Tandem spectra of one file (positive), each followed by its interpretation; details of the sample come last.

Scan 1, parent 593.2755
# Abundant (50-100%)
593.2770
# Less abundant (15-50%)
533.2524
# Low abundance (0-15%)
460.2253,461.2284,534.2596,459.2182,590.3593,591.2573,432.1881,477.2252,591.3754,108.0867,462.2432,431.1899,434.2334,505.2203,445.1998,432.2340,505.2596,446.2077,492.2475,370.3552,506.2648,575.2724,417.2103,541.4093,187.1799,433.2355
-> Ion formula probably C35H37N4O5+. Class: Tetrapyrroles and derivatives. Estimated probability 0.84. Retention time: 623 s.
Peak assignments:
  m/z 593.2770 C35H37N4O5+ precursor
  m/z 534.2596 C33H34N4O3+•
  m/z 533.2524 C33H33N4O3+ loss of C2H4O2
  m/z 505.2596 C32H33N4O2+ loss of C3H4O3
  m/z 477.2252 C27H31N3O5+•
  m/z 462.2432 C32H32NO2+
  m/z 461.2284 C27H31N3O4+•
  m/z 460.2253 C32H30NO2+
  m/z 459.2182 C30H27N4O+
  m/z 446.2077 C26H28N3O4+
  m/z 445.1998 C28H29O5+
  m/z 434.2334 C27H32NO4+
  m/z 187.1799 C10H23N2O+

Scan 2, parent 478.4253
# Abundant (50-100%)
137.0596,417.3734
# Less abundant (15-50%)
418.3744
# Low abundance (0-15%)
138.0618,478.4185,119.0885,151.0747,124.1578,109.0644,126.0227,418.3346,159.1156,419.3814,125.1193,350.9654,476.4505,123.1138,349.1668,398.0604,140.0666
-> Ranked ion formulas (unconfirmed): C30H56NO3+ (47% of fragment height). If right, neutral C30H55NO3, [M+H]+. Assuming C30H56NO3+: fragment formulas: 417.3734 C28H49O2+, 151.0747 C9H11O2+, 137.0596 C8H9O2+. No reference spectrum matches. Retention time: 628 s.

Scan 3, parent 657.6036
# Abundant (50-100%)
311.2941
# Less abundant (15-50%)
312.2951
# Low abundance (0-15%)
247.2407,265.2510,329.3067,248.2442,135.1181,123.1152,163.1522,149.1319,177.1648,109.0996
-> Ranked ion formulas (unconfirmed): C40H81O6+ (38% of fragment height). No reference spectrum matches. Retention time: 623 s.

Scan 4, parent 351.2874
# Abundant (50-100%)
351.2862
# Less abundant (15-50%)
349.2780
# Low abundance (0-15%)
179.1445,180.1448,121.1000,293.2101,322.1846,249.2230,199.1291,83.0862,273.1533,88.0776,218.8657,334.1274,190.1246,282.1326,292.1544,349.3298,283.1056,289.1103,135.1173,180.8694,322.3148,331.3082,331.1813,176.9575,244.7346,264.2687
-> The ion is C20H40NaO3+. Another ion of the same compound would help confirm this. Retention time: 621 s.

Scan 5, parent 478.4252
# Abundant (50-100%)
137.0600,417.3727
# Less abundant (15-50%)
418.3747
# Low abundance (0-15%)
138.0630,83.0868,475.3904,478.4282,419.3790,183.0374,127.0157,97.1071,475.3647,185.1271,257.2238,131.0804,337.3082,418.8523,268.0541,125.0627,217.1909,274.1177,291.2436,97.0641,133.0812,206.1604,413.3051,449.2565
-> Ranked ion formulas (unconfirmed): C30H56NO3+ (37% of fragment height). If right, neutral C30H55NO3, [M+H]+. Assuming C30H56NO3+: fragments: 417.3727 C28H49O2+, 137.0600 C8H9O2+. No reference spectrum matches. Retention time: 625 s.

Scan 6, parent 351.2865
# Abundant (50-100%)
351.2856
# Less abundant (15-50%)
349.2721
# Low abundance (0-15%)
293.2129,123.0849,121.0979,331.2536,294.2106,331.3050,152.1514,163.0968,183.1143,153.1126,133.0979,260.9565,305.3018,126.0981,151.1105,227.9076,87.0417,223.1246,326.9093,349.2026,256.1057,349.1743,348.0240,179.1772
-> The ion is C20H40NaO3+. Another ion of the same compound would help confirm this. Retention time: 624 s.

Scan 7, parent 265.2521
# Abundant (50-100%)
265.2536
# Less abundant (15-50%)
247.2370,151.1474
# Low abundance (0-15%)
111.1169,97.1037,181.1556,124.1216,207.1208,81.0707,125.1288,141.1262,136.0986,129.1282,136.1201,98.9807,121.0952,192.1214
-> The ion is C18H33O+. Retention time: 631 s.

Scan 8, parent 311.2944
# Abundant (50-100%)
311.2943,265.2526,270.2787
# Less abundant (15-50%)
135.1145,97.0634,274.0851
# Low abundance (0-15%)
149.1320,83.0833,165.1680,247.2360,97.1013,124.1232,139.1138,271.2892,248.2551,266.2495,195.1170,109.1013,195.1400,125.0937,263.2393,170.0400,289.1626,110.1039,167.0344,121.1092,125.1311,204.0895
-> Likely the lipid FA 18:1 ethyl ester (C20H38O2, [M+H]+). Retention time: 621 s.

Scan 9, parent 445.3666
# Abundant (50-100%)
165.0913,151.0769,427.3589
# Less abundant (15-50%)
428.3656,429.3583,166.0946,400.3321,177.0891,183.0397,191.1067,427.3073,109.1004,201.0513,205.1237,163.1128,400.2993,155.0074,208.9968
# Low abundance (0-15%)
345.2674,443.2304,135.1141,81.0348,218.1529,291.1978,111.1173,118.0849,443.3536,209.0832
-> Ion formula probably C29H49O3+. Retention time: 621 s.

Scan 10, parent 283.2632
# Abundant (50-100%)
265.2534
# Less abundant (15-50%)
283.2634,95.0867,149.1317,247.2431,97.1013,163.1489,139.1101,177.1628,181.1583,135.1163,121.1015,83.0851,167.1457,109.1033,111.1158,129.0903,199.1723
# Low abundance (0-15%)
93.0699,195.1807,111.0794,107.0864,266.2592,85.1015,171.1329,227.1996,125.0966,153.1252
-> Ion C18H35O2+, likely [M+H]+ of C18H34O2; structure open. Retention time: 631 s.

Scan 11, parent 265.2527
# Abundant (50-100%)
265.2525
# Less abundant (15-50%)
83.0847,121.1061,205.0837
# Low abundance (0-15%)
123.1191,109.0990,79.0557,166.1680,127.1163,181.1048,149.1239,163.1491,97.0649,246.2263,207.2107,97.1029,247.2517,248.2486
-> Ion formula probably C18H33O+. Retention time: 633 s.

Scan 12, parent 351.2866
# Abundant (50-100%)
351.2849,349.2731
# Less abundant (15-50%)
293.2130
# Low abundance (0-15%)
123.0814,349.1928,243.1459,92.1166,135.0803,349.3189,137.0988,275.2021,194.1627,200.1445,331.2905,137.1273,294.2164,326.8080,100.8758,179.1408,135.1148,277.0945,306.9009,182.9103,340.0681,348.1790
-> The ion is C20H40NaO3+. Another ion of the same compound would help confirm this. Retention time: 622 s.

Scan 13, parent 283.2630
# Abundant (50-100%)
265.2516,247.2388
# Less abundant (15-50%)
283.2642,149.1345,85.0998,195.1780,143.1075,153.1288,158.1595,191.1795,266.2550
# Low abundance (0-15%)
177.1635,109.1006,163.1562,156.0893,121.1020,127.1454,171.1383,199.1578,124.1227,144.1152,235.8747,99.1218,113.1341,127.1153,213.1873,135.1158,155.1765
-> The ion is C18H35O2+. Retention time: 628 s.

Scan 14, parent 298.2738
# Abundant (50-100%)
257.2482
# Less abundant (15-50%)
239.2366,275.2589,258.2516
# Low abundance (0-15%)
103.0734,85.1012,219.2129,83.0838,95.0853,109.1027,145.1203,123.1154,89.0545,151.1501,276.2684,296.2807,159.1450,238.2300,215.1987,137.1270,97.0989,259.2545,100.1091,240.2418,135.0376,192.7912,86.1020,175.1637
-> The ion is C18H36NO2+. Another ion of the same compound would help confirm this. Retention time: 620 s.

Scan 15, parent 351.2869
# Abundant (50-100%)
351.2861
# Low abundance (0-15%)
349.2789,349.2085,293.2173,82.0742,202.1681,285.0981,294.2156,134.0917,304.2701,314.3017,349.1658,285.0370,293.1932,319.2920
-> The ion is C20H40NaO3+. Another ion of the same compound would help confirm this. Retention time: 625 s.

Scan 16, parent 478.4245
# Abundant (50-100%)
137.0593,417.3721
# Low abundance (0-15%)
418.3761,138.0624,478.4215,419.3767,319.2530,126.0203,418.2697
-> Ranked ion formulas (unconfirmed): C30H56NO3+ (43% of fragment height). If right, neutral C30H55NO3, [M+H]+. Assuming C30H56NO3+: fragment formulas: 417.3721 C28H49O2+, 137.0593 C8H9O2+. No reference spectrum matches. Retention time: 627 s.

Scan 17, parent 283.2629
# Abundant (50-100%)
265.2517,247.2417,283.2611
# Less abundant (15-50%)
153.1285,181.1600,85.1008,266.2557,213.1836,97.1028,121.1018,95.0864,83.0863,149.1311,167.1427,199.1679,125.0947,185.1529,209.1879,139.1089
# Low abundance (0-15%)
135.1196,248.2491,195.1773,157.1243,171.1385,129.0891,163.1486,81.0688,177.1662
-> Ion C18H35O2+, likely [M+H]+ of C18H34O2; structure open. This scan alone may not settle the call. Estimated probability 0.74. Retention time: 630 s.
Peak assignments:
  m/z 283.2611 C18H35O2+ precursor
  m/z 265.2517 C18H33O+ loss of H2O
  m/z 247.2417 C18H31+ loss of 2 H2O
  m/z 213.1836 C13H25O2+ loss of C5H10
  m/z 185.1529 C11H21O2+ loss of C7H14
  m/z 171.1385 C10H19O2+
  m/z 167.1427 C11H19O+
  m/z 121.1018 C9H13+
  m/z 85.1008 C6H13+
  m/z 83.0863 C6H11+
  m/z 81.0688 C6H9+

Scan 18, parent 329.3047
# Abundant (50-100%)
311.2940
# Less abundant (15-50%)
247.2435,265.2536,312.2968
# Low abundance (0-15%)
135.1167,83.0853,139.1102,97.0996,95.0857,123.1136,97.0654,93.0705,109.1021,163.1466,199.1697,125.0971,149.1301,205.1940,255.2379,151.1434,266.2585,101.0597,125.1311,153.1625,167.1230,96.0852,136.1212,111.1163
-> Ion formula probably C20H41O3+. Another ion of the same compound would help confirm this. Estimated probability 0.89. Retention time: 622 s.
Peak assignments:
  m/z 311.2940 C20H39O2+ loss of H2O
  m/z 199.1697 C12H23O2+
  m/z 135.1167 C10H15+
  m/z 97.0654 C6H9O+
  m/z 95.0857 C7H11+
  m/z 93.0705 C7H9+
  m/z 83.0853 C6H11+

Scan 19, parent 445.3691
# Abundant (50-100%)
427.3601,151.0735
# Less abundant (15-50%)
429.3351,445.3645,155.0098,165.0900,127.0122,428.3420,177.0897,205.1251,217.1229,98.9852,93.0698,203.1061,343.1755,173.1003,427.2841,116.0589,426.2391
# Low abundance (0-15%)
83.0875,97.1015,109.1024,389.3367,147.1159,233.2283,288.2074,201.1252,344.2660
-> Ion formula probably C29H49O3+. This scan alone may not settle the call. Retention time: 622 s.

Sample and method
Species: Mus musculus
Instrument: Bruker impact HD (Q-TOF)
Study design: Untargeted metabolomics of maternal and fetal samples from mice at embryonic day 15.5 in a maternal immune stimulation (MIA) pregnancy model.
Sample metadata: time: embryonic day 15.5
Study: Maternal and fetal metabolites during MIA (mosue) E15.5
Keywords: pregnancy, microbiome, fetomaternal, E15.5
